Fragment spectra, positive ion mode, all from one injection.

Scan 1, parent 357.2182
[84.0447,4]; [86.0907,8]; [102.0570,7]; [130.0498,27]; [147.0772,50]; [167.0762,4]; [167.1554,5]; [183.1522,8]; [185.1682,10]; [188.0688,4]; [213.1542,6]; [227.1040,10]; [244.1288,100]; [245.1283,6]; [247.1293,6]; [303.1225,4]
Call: Likely formula C16H28N4O5 ([M+H]+, ion C16H29N4O5+). A better scan would help confirm this. Estimated probability 0.72. Retention 102 s.
Chance of each structure for C16H28N4O5 [M+H]+: Ile-Pro-Gln, CCC(C)C(N)C(=O)N1CCCC1C(=O)NC(CCC(N)=O)C(=O)O, p=9% | Leu-Pro-Gln, CC(C)CC(N)C(=O)N1CCCC1C(=O)NC(CCC(N)=O)C(=O)O, p=6% | none of these, p=85%
Peaks: m/z 84.0447 C4H6NO+ | m/z 130.0498 C5H8NO3+ | m/z 147.0772 C5H11N2O3+ | m/z 167.1554 C10H19N2+ | m/z 244.1288 C10H18N3O4+ | m/z 245.1283 C14H17N2O2+ | m/z 247.1293 C10H19N2O5+

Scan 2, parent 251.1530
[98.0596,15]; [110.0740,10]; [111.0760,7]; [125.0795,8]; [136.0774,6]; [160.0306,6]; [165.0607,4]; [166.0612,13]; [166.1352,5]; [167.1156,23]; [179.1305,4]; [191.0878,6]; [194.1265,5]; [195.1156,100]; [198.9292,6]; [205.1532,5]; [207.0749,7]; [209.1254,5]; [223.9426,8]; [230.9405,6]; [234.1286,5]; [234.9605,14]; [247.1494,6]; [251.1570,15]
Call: Ion formula probably C12H19N4O2+. A better scan would help confirm this. Much of the strong signal is not assigned to this ion. Retention 37 s.

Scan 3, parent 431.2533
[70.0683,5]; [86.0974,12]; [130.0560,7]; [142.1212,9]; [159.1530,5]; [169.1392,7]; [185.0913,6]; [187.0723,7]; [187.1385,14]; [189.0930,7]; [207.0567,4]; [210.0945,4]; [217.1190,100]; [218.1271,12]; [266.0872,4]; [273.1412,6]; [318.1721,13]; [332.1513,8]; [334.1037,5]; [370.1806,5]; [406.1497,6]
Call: Likely formula C19H34N4O7 ([M+H]+, ion C19H35N4O7+). A better scan would help confirm this. Estimated probability 0.81. Retention 97 s.
Peaks: m/z 86.0974 C5H12N+ | m/z 185.0913 C8H13N2O3+ | m/z 187.0723 C7H11N2O4+ | m/z 189.0930 C12H13O2+ | m/z 207.0567 C13H7N2O+ | m/z 217.1190 C9H17N2O4+ | m/z 218.1271 C12H16N3O+ | m/z 318.1721 C18H24NO4+

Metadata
Organism: Pseudomonas aeruginosa
Mass spectrometer: microTOF LC
Study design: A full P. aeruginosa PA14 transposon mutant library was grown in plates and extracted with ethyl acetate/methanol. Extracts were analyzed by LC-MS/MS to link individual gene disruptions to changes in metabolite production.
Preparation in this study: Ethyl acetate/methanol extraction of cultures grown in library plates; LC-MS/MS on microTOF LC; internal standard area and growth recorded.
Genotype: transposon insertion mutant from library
Strain: PA14
Extract: ethyl acetate/methanol
Data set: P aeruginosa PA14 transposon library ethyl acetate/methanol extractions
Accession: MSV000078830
